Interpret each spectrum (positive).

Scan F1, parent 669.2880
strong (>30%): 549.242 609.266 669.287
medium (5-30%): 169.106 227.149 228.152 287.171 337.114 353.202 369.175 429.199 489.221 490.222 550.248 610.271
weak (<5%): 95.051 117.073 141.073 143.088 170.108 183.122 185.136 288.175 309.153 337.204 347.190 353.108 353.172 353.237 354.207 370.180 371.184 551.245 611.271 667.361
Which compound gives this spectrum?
Mass differences fit C2H4O2 to 609.266, C6H12O6 to 489.221. By mass alone: 95.051 C6H7O+. Formula: undetermined. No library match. RT = 5.3 min

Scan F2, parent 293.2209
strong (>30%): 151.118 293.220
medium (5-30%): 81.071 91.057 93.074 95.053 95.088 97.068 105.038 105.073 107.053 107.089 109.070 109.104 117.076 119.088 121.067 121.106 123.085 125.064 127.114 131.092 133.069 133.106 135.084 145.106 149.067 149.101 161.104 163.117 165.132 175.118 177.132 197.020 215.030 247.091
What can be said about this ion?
By mass alone: 95.088 C7H11+, 81.071 C6H9+. Formula: undetermined. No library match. RT = 5.0 min

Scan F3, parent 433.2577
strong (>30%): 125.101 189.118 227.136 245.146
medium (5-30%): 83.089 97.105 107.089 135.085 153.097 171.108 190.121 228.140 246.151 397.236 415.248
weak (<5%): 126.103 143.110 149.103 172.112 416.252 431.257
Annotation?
Mass differences fit H2O to 415.248, 2 H2O to 397.236. Formula: undetermined. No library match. RT = 4.9 min

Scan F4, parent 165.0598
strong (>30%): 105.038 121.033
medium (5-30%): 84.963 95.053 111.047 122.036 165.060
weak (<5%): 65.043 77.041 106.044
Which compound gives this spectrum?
Mass differences fit C2H4O2 to 105.038. Candidate ion formulas, none certain: C6H13O3S+, score 0.12. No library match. RT = 5.1 min

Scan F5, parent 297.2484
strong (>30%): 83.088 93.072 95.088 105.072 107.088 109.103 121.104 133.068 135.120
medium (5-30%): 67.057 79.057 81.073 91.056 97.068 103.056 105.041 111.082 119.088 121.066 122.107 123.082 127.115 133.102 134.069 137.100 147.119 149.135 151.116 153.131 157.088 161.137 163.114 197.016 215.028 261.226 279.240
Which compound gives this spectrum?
Mass differences fit H2O to 279.240, 2 H2O to 261.226. By mass alone: 149.135 C11H17+, 93.072 C7H9+. Formula: undetermined. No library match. RT = 5.5 min

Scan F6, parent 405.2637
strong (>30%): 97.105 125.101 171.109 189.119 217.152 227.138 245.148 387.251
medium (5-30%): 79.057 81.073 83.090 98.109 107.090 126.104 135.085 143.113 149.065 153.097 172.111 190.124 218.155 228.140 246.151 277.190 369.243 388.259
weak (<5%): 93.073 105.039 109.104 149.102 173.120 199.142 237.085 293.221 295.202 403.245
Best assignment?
Tentative composition C24H37O5+. This scan alone may not settle the call. Much of the strong signal is not assigned to this ion. RT = 4.7 min

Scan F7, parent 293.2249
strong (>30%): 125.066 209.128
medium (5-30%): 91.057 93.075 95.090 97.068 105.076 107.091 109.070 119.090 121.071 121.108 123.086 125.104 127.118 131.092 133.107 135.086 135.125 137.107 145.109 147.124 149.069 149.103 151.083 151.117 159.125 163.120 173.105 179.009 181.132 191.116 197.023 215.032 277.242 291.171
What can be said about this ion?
Formula: undetermined. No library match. RT = 4.3 min

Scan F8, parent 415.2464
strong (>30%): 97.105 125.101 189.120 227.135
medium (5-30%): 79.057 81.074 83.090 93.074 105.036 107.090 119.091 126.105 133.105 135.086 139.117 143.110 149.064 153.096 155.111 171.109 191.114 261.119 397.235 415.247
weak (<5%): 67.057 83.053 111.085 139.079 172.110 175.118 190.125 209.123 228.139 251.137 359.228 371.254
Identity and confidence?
Tentative composition C23H36NaO5+. This ion alone may not settle the call. Much of the strong signal is not assigned to this ion. RT = 4.9 min

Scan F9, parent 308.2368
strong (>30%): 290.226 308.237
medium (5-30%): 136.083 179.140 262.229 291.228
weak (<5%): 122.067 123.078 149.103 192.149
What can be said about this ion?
Mass differences fit H2O to 290.226. Candidate ion formulas, none certain: C17H30N3O2+, score 0.12. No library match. RT = 4.2 min

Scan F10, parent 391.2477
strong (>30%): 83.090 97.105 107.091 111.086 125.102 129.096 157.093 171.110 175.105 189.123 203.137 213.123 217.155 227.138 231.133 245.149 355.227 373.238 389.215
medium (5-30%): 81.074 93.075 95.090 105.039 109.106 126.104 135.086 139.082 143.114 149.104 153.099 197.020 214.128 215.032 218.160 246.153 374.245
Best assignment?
Tentative composition C21H36NaO5+. This ion alone may not settle the call. Much of the strong signal is not assigned to this ion. RT = 4.4 min

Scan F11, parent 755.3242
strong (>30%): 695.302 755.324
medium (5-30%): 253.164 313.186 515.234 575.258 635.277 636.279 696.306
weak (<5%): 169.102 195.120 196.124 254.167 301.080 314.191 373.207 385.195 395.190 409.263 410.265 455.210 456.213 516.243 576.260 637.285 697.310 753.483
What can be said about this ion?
Mass differences fit C2H4O2 to 695.302, C6H12O6 to 575.258. Formula: undetermined. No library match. RT = 5.5 min

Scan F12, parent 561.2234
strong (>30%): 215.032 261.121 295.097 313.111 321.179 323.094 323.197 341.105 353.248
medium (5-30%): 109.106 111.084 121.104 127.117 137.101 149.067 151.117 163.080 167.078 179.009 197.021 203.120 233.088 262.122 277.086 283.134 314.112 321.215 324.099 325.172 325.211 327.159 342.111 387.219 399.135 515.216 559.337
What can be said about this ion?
Candidate ion formulas, none certain: C26H33N4O10+, score 0.10. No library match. RT = 4.7 min

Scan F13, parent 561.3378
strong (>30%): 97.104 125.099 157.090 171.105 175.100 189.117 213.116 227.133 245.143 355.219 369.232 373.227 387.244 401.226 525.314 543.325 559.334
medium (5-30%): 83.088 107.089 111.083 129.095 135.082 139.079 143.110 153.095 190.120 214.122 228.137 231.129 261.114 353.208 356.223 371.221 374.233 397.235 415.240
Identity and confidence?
Mass differences fit H2O to 543.325, 2 H2O to 525.314. Formula: undetermined. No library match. RT = 5.5 min

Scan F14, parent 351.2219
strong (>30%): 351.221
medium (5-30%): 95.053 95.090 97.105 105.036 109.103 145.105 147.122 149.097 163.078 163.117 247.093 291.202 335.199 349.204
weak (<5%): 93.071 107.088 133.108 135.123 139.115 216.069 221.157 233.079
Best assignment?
Mass differences fit C2H4O2 to 291.202. By mass alone: 109.103 C8H13+. Formula: undetermined. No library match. RT = 5.5 min

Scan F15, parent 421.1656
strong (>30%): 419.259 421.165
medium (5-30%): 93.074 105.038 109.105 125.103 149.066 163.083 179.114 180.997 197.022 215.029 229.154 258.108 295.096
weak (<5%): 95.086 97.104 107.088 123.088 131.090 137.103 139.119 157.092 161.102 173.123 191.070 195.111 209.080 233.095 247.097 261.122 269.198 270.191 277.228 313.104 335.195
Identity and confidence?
Tentative composition C23H26NaO6+. This ion alone may not settle the call. RT = 4.5 min

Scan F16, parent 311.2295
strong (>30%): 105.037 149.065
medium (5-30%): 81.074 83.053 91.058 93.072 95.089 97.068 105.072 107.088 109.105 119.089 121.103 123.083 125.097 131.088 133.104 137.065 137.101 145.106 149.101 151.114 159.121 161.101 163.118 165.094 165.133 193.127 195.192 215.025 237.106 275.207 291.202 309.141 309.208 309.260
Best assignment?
By mass alone: 121.103 C9H13+, 93.072 C7H9+. Formula: undetermined. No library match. RT = 5.2 min

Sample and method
Source: Homo sapiens
Acquired on: maXis
Preparation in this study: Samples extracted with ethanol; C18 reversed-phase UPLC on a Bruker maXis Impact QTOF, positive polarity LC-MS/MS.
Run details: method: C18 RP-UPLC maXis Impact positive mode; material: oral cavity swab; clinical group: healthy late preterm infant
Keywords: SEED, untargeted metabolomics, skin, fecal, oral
